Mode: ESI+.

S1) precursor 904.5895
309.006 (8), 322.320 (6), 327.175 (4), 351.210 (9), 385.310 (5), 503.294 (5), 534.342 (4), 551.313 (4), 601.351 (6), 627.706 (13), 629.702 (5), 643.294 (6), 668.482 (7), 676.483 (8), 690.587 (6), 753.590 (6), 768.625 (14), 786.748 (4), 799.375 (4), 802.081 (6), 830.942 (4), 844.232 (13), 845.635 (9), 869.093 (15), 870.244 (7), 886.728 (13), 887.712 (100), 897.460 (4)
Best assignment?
Tentative composition C47H87NO13P+. Some main peaks are unassigned, so the spectrum may be mixed. Retention 16.9 min.

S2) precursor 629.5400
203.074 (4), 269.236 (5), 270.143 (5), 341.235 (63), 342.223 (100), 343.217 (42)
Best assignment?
Tentative composition C41H71O4+. The selected precursor is its M+2 isotope peak. Retention 17.0 min.

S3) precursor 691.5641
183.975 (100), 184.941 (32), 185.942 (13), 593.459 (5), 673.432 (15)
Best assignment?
Likely inorganic or metal-containing ion. A better scan would help confirm this. Estimated probability 0.72. Retention 17.2 min.

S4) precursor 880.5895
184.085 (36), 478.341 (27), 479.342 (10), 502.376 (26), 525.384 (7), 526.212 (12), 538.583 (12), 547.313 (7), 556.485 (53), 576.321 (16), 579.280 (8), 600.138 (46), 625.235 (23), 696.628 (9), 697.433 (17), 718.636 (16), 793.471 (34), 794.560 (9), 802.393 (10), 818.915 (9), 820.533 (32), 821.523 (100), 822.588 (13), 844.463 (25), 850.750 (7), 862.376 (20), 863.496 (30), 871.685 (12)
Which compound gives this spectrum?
Tentative composition C45H87NO13P+. A better scan would help confirm this. Retention 17.2 min.

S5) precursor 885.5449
264.973 (3), 283.012 (99), 601.256 (3), 603.514 (48, C42H67O2+), 625.517 (100), 643.504 (10), 803.544 (9, C43H80O11P+ (C2H3NaO2 lost))
What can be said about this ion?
Ion C45H83NaO13P+, likely [M+Na]+ of C45H83O13P; structure open. A better scan would help confirm this. Estimated probability 0.72. Retention 17.3 min.

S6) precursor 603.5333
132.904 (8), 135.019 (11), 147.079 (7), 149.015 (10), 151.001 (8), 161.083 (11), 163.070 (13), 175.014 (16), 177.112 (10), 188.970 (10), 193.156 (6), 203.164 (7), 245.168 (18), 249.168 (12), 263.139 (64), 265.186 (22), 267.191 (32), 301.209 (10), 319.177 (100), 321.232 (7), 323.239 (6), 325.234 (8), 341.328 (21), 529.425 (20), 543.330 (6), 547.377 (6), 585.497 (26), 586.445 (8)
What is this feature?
Tentative composition C39H71O4+. A better scan would help confirm this. Some main peaks are unassigned, so the spectrum may be mixed. Retention 17.4 min.

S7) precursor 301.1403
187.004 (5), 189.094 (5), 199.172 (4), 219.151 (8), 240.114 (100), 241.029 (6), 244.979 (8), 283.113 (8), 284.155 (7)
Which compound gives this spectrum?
Ion formula C16H22NaO4+; adduct and structure open. This ion alone may not settle the call. Retention 17.4 min.

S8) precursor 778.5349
146.982 (52, C2H5NaO4P+), 573.488 (30, C37H65O4+), 595.470 (100), 719.462 (56, C39H69NaO8P+ (C3H9N lost)), 778.537 (32, C42H78NNaO8P+ (precursor))
Annotation?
Tentative composition C42H78NNaO8P+. Estimated probability 0.51. Retention 17.4 min.

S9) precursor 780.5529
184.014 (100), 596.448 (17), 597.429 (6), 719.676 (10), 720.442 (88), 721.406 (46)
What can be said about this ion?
Tentative composition C44H79NO8P+. A better scan would help confirm this. Some main peaks are unassigned, so the spectrum may be mixed. Retention 17.5 min.

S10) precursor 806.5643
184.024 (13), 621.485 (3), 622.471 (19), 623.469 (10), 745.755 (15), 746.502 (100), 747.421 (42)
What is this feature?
Tentative composition C46H81NO8P+. A better scan would help confirm this. Some main peaks are unassigned, so the spectrum may be mixed. Retention 17.7 min.

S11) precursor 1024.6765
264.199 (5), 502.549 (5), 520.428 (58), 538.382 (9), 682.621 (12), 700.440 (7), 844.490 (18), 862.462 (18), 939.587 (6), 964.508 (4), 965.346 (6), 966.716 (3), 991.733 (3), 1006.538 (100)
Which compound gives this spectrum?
Tentative composition C52H98NO18+. A better scan would help confirm this. Some main peaks are unassigned, so the spectrum may be mixed. Retention 17.7 min.

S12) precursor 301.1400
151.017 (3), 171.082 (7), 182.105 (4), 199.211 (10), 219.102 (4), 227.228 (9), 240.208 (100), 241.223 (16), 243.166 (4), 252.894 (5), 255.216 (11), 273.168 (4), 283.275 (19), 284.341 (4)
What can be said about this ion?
Ion formula C16H22NaO4+; adduct and structure open. This ion alone may not settle the call. Retention 17.7 min.

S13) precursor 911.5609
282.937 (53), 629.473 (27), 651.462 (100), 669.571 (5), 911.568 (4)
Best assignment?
Tentative composition C47H85NaO13P+. A better scan would help confirm this. Retention 17.8 min.

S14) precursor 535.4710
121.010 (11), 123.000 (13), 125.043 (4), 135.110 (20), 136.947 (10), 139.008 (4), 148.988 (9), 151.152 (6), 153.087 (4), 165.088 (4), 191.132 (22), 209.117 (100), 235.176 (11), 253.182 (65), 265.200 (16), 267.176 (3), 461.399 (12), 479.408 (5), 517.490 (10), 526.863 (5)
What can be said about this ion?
Tentative composition C34H63O4+. Retention 18.0 min.

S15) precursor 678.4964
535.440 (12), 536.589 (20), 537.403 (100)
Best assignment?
Tentative composition C36H71NO8P+. The selected precursor is its M+2 isotope peak. Retention 18.0 min.

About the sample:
Organism: Homo sapiens
Acquired on: LTQ Velos ETD
Study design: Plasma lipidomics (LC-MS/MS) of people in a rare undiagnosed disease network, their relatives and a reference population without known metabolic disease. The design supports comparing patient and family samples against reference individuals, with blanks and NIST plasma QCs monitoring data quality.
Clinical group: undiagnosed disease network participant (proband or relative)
Method: LC-MS/MS lipidomics positive mode
Material: blood plasma
Title: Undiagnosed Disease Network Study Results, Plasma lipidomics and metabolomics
